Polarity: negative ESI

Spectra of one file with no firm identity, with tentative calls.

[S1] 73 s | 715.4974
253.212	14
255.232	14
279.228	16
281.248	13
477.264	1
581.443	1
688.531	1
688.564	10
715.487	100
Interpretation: Fragments: 477.264 C23H42O8P-, 281.248 C18H33O2-, 255.232 C16H31O2-. Ion formula probably C39H72O9P-.

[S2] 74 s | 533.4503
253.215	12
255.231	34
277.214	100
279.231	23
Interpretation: Ion formula probably C34H61O4-. Some main peaks are unassigned, so the spectrum may be mixed.

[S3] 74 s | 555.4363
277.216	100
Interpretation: Ion formula probably C36H59O4-. Likely class: Fatty Acyls. This ion alone may not settle the call.

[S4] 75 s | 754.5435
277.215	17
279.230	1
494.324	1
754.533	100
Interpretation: Peaks explained: 494.324 C24H49NO7P-, 277.215 C18H29O2-. Ion formula probably C42H77NO8P-.

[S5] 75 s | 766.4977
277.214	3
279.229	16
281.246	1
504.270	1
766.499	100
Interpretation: Ion C42H73NO9P-, likely [M-H]- of C42H74NO9P; structure open. Likely class: Glycerophospholipids.
Candidates for C42H74NO9P [M-H]-, with the chance of each: CCCCCC=CCC=CCCCCCCCC(=O)OCC(COP(=O)(O)OCCNC=O)OC(=O)CCCCCCCC=CCC=CCCCCC (in silico): 15% | none of these: 85%

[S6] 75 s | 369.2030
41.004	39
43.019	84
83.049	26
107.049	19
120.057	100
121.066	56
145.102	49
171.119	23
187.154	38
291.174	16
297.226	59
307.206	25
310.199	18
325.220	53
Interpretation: A weak lead: FA 20:5, C20H30O2, [M-H+HCOONa]-. This ion alone may not settle the call.

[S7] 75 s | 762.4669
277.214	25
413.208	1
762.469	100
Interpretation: Tentatively CCC=CCC=CCC=CCCCCCCCCCC(=O)OCC(COP(=O)(O)OCCNC(=O)CCCCCCCCCCC)OC(=O)CC or a related isomer (C40H72NO9P, [M+Na-2H]-). This ion alone may not settle the call.

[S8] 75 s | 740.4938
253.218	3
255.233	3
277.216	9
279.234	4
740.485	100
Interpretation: Tentatively CCC=CCC=CCC=CCCCCCCCCCC(=O)OCC(COP(=O)(O)OCCNC(=O)CCCCCCCCCCC)OC(=O)CC or a related isomer (C40H72NO9P, [M-H]-).

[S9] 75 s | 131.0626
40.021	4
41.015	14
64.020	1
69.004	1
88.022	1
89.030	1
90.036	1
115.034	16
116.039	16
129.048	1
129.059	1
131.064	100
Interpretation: Fragments: 90.036 C6H4N-, 64.020 C4H2N-, 40.021 C2H2N-. Ion C8H7N2-, likely [M-H]- of C8H8N2; structure open.
Candidates for C8H8N2 [M-H]-, with the chance of each: 2-Methylbenzimidazole, Cc1nc2ccccc2[nH]1: 47% | none of these: 53%

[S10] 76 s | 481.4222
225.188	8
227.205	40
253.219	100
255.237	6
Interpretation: Ion formula probably C30H57O4-.
Candidates for C30H58O4 [M-H]-, with the chance of each: 8-tetradecanoyloxyhexadecanoic acid, CCCCCCCCCCCCCC(=O)OC(CCCCCCCC)CCCCCCC(=O)O: 16% | 7-tetradecanoyloxyhexadecanoic acid, CCCCCCCCCCCCCC(=O)OC(CCCCCCCCC)CCCCCC(=O)O: 7% | 10-tetradecanoyloxyhexadecanoic acid, CCCCCCCCCCCCCC(=O)OC(CCCCCC)CCCCCCCCC(=O)O: 7% | 11-tetradecanoyloxyhexadecanoic acid, CCCCCCCCCCCCCC(=O)OC(CCCCC)CCCCCCCCCC(=O)O: 7% | 9-tetradecanoyloxyhexadecanoic acid, CCCCCCCCCCCCCC(=O)OC(CCCCCCC)CCCCCCCC(=O)O: 7% | none of these: 56%

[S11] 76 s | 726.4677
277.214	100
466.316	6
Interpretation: Ion formula probably C39H69NO9P-.

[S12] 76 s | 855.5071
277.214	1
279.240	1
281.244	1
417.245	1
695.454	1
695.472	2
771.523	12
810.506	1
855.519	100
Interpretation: Ion C45H76O13P-, likely [M-H]- of C45H77O13P; structure open.

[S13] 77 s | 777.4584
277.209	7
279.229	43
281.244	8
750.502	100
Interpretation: Ion formula probably C39H70O13P-.

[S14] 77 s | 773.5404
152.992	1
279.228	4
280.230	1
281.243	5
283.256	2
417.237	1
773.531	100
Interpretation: Ion C42H78O10P-, likely [M-H]- of C42H79O10P; structure open.

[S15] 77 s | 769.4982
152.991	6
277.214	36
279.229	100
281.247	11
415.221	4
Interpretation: Ion formula probably C40H75NaO10P-.
